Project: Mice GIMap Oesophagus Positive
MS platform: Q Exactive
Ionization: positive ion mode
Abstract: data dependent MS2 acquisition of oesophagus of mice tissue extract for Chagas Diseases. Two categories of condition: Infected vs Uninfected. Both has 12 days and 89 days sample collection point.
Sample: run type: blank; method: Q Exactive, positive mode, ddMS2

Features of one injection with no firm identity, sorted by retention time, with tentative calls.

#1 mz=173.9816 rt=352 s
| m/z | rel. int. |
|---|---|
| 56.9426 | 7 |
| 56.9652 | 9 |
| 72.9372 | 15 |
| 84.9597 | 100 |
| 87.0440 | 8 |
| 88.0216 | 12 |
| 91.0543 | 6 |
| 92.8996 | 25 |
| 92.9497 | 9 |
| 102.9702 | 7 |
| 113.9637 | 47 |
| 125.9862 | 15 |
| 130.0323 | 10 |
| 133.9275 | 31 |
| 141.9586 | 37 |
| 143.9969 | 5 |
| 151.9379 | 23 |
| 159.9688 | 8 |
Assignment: Reads as inorganic or metal-containing ion.

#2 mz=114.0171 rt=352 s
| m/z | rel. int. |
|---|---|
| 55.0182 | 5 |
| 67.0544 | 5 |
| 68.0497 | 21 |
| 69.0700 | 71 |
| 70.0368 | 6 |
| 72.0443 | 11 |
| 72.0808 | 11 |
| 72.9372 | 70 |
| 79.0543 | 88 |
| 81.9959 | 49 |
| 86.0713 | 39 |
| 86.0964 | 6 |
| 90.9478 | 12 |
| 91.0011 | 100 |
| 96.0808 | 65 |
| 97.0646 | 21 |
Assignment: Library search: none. No confident formula. By mass alone: 55.0182 C3H3O+.

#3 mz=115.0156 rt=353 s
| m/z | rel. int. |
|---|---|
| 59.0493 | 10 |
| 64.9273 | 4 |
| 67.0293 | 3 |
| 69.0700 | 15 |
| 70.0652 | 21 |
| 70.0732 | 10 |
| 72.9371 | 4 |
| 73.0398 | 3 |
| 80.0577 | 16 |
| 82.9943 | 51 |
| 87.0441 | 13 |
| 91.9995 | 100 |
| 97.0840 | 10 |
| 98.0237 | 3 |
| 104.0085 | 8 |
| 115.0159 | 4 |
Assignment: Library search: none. No confident formula.

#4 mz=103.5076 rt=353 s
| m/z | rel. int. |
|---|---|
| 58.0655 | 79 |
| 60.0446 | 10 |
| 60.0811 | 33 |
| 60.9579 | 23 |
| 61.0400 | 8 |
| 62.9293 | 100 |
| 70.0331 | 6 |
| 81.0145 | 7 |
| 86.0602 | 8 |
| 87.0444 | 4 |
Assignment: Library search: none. No confident formula.

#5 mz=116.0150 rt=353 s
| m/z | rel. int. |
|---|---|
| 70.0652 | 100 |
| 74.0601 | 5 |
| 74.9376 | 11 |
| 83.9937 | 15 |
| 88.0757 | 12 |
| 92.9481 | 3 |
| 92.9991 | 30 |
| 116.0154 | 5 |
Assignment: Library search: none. No confident formula.

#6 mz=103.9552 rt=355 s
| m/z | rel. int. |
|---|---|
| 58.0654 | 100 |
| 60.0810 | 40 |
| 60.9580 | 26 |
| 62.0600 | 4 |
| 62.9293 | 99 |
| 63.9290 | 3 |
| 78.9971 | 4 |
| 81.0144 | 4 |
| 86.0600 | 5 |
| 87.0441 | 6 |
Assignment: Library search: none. No confident formula.

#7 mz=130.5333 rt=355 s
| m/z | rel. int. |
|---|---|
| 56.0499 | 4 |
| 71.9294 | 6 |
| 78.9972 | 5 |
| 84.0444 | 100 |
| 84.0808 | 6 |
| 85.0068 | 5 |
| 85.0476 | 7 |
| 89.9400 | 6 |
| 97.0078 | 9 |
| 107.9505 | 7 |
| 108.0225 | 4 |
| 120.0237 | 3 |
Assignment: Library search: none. No confident formula.

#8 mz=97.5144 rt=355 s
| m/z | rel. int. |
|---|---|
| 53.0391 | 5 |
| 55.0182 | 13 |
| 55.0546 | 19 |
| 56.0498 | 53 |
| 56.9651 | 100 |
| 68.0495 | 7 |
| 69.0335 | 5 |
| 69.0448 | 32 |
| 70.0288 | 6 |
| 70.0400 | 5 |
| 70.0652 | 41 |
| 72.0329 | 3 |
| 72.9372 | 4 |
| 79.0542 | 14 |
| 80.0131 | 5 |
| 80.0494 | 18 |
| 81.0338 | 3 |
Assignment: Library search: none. No confident formula.

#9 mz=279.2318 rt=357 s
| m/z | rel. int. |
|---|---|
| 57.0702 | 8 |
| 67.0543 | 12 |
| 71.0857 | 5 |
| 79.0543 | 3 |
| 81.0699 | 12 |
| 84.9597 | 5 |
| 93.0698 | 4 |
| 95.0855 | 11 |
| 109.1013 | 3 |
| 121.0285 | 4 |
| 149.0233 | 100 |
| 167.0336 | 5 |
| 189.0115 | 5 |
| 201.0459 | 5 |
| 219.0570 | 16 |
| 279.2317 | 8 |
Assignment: The ion is C18H31O2+. Some main peaks are unassigned, so the spectrum may be mixed.

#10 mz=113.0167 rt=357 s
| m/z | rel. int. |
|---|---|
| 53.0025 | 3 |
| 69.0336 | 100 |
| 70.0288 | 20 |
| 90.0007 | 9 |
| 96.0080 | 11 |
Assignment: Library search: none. No confident formula.

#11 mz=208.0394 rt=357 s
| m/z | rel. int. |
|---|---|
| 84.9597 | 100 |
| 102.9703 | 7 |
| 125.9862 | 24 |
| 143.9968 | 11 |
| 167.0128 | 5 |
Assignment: Reads as inorganic or metal-containing ion.

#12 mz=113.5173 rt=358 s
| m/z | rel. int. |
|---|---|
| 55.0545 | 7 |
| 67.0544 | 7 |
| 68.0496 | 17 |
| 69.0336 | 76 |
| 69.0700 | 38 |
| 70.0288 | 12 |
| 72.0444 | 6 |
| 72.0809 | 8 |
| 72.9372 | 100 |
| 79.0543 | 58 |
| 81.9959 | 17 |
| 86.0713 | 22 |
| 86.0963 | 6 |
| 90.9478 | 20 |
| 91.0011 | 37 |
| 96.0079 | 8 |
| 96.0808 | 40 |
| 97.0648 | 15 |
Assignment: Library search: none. No confident formula.

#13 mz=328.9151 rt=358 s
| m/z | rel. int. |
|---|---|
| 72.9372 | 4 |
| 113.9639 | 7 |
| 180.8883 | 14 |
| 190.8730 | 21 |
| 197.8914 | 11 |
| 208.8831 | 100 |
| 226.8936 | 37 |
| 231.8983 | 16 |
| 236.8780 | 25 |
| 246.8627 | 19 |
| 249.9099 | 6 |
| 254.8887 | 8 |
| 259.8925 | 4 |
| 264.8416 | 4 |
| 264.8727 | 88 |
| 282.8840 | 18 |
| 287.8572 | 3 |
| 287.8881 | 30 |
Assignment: Reads as inorganic or metal-containing ion.

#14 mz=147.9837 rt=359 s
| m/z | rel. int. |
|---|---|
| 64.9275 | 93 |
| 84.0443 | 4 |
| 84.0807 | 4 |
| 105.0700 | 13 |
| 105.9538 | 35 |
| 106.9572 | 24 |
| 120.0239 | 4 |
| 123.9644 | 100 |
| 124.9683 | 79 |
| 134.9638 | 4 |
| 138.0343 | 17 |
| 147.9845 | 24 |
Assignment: Reads as inorganic or metal-containing ion.

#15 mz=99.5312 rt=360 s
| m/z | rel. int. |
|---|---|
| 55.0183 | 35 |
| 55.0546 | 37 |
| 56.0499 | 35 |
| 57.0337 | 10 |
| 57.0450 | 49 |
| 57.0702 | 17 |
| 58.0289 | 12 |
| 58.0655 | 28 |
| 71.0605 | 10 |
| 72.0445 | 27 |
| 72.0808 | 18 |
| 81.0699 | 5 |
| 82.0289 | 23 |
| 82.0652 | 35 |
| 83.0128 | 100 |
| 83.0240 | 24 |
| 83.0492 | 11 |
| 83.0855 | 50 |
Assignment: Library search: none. No confident formula.

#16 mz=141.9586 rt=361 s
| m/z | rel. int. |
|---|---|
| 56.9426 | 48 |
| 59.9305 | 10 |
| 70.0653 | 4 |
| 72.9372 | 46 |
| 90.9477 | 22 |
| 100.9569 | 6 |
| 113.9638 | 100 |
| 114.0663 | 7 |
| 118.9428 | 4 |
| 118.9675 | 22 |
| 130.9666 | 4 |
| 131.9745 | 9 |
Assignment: Reads as inorganic or metal-containing ion.

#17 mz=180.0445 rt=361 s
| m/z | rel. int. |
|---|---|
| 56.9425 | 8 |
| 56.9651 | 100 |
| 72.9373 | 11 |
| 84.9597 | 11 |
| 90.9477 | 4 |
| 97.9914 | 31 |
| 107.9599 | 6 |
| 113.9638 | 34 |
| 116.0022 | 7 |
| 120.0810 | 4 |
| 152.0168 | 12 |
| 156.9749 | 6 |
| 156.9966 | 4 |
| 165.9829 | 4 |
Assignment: Likely calcium adduct ion: CaC6H10N3O+.

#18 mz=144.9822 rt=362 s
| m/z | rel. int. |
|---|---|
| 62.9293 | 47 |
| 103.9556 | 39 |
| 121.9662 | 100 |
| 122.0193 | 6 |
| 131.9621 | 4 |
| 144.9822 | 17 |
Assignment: Reads as inorganic or metal-containing ion.

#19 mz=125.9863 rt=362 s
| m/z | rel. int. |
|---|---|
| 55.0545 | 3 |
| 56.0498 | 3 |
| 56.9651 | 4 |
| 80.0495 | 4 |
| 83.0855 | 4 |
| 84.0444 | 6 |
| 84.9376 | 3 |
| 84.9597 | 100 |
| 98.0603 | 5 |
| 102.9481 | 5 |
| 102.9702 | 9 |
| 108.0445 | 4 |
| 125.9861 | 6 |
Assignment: Likely calcium adduct ion: CaC3H4NO2+.

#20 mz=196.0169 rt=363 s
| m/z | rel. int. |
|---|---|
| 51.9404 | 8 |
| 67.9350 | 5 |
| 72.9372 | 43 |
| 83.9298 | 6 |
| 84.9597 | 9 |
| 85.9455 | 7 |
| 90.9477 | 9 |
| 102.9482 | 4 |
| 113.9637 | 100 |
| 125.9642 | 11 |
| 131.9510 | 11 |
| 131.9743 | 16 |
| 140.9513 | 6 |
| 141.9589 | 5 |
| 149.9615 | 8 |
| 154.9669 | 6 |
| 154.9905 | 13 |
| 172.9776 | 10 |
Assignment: Reads as inorganic or metal-containing ion.

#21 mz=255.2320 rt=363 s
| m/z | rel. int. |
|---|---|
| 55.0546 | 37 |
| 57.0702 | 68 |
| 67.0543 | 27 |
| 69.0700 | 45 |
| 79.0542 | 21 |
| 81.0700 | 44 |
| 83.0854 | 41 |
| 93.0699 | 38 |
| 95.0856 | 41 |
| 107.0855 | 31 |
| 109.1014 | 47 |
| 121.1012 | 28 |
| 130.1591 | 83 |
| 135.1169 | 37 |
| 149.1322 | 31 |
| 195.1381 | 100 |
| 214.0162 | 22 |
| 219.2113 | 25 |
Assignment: The ion is C16H31O2+.
Peak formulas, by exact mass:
m/z 55.0546 C4H7+
m/z 57.0702 C4H9+
m/z 67.0543 C5H7+
m/z 69.0700 C5H9+
m/z 79.0542 C6H7+
m/z 81.0700 C6H9+
m/z 83.0854 C6H11+
m/z 93.0699 C7H9+
m/z 95.0856 C7H11+
m/z 107.0855 C8H11+
m/z 109.1014 C8H13+
m/z 121.1012 C9H13+
m/z 135.1169 C10H15+
m/z 219.2113 C16H27+

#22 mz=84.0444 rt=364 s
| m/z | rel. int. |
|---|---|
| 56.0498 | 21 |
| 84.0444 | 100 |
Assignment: Ion C4H6NO+, likely [M+H]+ of C4H5NO; structure open. A better scan would help confirm this.
Peak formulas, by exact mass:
m/z 56.0498 C3H6N+
m/z 84.0444 C4H6NO+ (precursor)

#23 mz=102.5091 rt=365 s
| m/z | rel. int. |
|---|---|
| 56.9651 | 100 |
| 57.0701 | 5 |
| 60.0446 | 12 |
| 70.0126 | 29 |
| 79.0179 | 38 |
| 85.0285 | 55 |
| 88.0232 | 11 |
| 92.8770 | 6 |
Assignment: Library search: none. No confident formula.

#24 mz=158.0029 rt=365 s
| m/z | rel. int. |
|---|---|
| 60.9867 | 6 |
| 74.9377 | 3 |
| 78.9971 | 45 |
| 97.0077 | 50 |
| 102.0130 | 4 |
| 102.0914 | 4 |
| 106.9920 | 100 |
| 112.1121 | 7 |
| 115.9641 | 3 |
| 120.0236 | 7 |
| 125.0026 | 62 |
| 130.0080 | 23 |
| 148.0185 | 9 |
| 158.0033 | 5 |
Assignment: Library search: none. No confident formula. Precursor loses CO to 130.0080.

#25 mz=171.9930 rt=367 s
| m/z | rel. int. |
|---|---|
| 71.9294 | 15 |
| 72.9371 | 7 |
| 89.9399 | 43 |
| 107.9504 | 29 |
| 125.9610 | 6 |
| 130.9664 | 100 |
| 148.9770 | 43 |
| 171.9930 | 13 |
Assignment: Reads as inorganic or metal-containing ion.
